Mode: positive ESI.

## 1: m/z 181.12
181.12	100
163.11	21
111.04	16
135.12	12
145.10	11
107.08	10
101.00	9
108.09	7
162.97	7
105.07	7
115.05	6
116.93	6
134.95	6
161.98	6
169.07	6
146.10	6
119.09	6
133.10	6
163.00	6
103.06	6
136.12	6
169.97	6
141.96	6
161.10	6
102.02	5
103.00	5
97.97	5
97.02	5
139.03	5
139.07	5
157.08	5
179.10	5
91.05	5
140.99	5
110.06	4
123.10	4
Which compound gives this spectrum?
Composition C11H17O2+; not identified further. This scan alone may not settle the call. Retention time: 196 s.

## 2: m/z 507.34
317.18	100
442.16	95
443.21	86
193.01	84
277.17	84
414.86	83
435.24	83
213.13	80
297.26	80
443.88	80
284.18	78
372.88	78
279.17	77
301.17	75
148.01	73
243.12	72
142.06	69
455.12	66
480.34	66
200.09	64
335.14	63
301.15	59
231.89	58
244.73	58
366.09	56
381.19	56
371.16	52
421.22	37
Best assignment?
Tentative composition C29H47O7+. This scan alone may not settle the call. Retention time: 391 s.

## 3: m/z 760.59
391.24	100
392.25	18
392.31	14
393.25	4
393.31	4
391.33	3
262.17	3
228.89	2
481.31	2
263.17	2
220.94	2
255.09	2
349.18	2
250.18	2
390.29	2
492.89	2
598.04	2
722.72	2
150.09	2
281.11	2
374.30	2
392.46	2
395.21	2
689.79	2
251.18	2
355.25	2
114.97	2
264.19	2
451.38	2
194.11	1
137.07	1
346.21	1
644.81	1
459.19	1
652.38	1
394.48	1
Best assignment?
Tentative composition C42H83NO8P+. Retention time: 459 s.

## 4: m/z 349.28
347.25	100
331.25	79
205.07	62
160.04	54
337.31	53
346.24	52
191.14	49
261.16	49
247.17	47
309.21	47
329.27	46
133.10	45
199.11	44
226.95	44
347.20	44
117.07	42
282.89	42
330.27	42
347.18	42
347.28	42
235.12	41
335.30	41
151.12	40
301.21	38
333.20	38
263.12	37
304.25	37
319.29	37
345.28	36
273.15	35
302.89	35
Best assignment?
Tentative composition C22H37O3+. This scan alone may not settle the call. Retention time: 507 s.

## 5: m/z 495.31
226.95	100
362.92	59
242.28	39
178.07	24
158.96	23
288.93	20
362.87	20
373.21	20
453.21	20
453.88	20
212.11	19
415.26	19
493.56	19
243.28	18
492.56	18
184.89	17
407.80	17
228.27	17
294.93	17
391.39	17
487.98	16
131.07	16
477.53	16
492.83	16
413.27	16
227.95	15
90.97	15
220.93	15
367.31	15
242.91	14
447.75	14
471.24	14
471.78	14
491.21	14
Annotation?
Tentative composition C29H44NaO5+. This ion alone may not settle the call. Retention time: 614 s.

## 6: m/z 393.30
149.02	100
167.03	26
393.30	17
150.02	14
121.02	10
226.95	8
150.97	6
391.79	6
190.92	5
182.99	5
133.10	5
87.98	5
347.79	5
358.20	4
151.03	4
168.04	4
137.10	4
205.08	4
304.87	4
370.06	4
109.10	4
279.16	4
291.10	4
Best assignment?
Tentative composition C24H41O4+. This scan alone may not settle the call. (p = 0.66). Retention time: 614 s.

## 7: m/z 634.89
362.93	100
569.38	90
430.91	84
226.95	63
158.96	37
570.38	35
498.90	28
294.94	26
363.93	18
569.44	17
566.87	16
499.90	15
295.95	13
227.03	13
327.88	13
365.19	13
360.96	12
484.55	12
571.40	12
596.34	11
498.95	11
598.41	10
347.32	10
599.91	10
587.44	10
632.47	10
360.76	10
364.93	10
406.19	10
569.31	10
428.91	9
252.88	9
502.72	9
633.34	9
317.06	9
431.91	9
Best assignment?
Likely inorganic or metal-containing ion. This scan alone may not settle the call. (p = 0.65). Retention time: 639 s.

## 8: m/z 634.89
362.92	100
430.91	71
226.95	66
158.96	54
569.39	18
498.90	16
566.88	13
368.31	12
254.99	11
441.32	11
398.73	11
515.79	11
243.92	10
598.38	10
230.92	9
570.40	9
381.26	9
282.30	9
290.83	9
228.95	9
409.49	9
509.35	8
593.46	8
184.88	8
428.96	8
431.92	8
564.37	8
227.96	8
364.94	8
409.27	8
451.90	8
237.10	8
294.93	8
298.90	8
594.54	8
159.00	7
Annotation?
Likely inorganic or metal-containing ion. This scan alone may not settle the call. (p = 0.78). Retention time: 670 s.

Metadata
Species: Cyanobacteria
Acquired on: maXis
Study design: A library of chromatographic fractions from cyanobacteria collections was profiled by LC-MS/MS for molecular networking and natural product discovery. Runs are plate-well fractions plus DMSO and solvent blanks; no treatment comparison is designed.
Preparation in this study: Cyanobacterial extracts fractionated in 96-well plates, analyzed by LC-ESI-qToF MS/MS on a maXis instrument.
Sample metadata: method: LC-ESI-qToF MS/MS, maXis
Study: Cyanobacteria
